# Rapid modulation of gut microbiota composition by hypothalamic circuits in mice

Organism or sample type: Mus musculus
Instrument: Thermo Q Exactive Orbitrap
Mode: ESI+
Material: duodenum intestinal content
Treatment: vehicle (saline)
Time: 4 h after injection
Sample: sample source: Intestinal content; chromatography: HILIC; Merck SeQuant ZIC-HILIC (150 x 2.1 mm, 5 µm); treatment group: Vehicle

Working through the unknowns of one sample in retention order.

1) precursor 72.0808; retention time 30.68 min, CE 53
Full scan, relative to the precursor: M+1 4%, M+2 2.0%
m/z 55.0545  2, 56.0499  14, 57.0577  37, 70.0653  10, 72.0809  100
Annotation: Ion formula C4H10N+; adduct and structure open.
Peaks: 55.0545 = C4H7+ loss of NH3; 56.0499 = C3H6N+ loss of CH4; 72.0809 = C4H10N+ precursor

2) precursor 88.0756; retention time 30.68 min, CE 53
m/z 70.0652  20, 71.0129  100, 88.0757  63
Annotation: Likely formula C4H9NO ([M+H]+, ion C4H10NO+). The spectrum may be mixed.

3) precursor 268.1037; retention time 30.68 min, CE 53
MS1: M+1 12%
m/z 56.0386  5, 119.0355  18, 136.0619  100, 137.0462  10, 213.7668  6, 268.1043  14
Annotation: [M+H]+ of C10H13N5O4, probably Adenosine, Nc1ncnc2c1ncn2C1OC(CO)C(O)C1O. Likely class: Purine nucleosides.
Possible structures for C10H13N5O4 [M+H]+ (probability): Adenosine, Nc1ncnc2c1ncn2C1OC(CO)C(O)C1O: 84%; none of these: 16%
Peaks: 119.0355 = C5H3N4+ loss of C5H11NO4; 136.0619 = C5H6N5+ protonated adenine; 137.0462 = C5H5N4O+ loss of C5H9NO3; 268.1043 = C10H14N5O4+ precursor

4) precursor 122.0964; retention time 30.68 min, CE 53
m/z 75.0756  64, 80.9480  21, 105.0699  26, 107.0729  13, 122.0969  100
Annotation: Likely formula C8H11N ([M+H]+, ion C8H12N+). The spectrum may be mixed.

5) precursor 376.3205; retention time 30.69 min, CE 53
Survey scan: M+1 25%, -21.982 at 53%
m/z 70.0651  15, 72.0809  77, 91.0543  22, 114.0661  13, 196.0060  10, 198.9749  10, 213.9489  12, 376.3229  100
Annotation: Ion formula probably C24H42NO2+.
Possible structures for C24H41NO2 [M+H]+ (probability): CCCCCC=CCC=CCC=CCC=CCCCC(=O)OCCN(C)C: 21%; N-(4-hydroxybutyl)icosa-5,8,11,14-tetraenamide, CCCCCC=CCC=CCC=CCC=CCCCC(=O)NCCCCO: 9%; none of these: 70%
Peaks: 70.0651 = C4H8N+; 72.0809 = C4H10N+; 91.0543 = C7H7+; 376.3229 = C24H42NO2+ precursor

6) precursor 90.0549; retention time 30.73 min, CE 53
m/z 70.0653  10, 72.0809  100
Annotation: Ion formula C3H8NO2+; adduct and structure open. Much of the strong signal is not assigned to this ion. The spectrum may be mixed.

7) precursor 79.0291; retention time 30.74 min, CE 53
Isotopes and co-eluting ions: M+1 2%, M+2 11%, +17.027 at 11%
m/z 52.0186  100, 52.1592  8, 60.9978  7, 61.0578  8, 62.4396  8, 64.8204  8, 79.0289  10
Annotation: Likely formula C4H2N2 ([M+H]+, ion C4H3N2+).
Possible structures for C4H2N2 [M+H]+ (probability): fumaronitrile, N#CC=CC#N: 12%; none of these: 88%
Peaks: 52.0186 = C3H2N+ loss of HCN; 79.0289 = C4H3N2+ precursor

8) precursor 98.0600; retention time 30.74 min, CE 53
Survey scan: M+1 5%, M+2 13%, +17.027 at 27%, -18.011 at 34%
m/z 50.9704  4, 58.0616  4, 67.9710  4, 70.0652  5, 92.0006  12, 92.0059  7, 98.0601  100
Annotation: Ion formula probably C5H8NO+.

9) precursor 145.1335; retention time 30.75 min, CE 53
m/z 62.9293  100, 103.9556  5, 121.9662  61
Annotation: Ion formula C7H17N2O+; adduct and structure open. This ion alone may not settle the call. Much of the strong signal is not assigned to this ion. The spectrum may be mixed.

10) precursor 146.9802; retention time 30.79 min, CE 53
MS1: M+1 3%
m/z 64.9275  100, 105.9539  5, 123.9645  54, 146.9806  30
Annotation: Reads as inorganic or metal-containing ion.

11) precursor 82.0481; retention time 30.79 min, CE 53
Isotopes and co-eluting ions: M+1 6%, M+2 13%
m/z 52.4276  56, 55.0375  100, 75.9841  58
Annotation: Ion formula C4H5N2+; adduct and structure open. The selected precursor is its M+1 isotope peak.

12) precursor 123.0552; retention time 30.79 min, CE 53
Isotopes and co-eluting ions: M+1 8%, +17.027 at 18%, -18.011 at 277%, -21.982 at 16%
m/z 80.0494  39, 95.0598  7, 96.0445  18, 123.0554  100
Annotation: [M+H]+ of C6H6N2O, probably Nicotinamide, NC(=O)c1cccnc1. Likely class: Pyridines and derivatives.
Possible structures for C6H6N2O [M+H]+ (probability): Nicotinamide, NC(=O)c1cccnc1: 89%; Isonicotinamide, NC(=O)c1ccncc1: 4%; none of these: 7%
Peaks: 80.0494 = C5H6N+ loss of HNCO; 95.0598 = C5H7N2+ loss of CO; 96.0445 = C5H6NO+ loss of HCN; 123.0554 = C6H7N2O+ precursor

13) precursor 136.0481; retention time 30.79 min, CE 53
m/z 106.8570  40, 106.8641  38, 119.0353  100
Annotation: Ion formula C4H7N3NaO+; adduct and structure open. This ion alone may not settle the call. The spectrum may be mixed.

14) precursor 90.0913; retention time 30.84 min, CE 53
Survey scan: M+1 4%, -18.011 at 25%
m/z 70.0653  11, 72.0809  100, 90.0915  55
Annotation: [M+H]+ of C4H11NO, probably Dimethylethanolamine, CN(C)CCO. Likely class: Organonitrogen compounds.
Possible structures for C4H11NO [M+H]+ (probability): Dimethylethanolamine, CN(C)CCO: 77%; none of these: 23%
Peaks: 72.0809 = C4H10N+ loss of H2O; 90.0915 = C4H12NO+ precursor

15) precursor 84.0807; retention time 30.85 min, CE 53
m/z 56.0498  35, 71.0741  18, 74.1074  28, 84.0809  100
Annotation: Likely formula C5H9N ([M+H]+, ion C5H10N+). The spectrum may be mixed.
